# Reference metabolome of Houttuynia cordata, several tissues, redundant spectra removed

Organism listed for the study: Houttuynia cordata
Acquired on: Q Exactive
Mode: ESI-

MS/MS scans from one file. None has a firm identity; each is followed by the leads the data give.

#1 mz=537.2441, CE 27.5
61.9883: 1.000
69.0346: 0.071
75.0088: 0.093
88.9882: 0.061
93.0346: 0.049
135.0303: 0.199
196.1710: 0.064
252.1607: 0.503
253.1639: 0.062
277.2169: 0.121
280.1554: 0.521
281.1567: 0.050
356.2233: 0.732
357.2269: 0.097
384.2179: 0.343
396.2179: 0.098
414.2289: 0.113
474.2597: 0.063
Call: Fragments with one fitting formula: 75.0088 C2H3O3-, 69.0346 C4H5O-.

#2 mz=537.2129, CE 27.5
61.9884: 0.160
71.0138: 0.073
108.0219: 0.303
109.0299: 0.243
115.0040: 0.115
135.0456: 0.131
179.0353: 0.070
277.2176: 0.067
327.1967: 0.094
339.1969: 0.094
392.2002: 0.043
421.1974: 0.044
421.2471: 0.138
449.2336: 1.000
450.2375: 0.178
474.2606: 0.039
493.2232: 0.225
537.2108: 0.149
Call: Neutral losses: CO2 to 493.2232. Fragments with one fitting formula: 115.0040 C4H3O4-, 109.0299 C6H5O2-, 71.0138 C3H3O2-.

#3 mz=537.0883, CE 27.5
60.9931: 0.140 <CHO3->
88.9882: 1.000 <C2HO4->
151.0038: 0.058
178.9988: 0.023
243.0303: 0.023
255.0302: 0.088
271.0250: 0.165
272.0294: 0.024
300.0278: 0.341 <C15H8O7-•>
301.0352: 0.294 <C15H9O7->
447.0936: 0.700 <C21H19O11- (loss of C2H2O4)>
448.0961: 0.108
Call: Tentative composition C23H21O15-. Likely class: Flavonoids. Confidence 0.79.
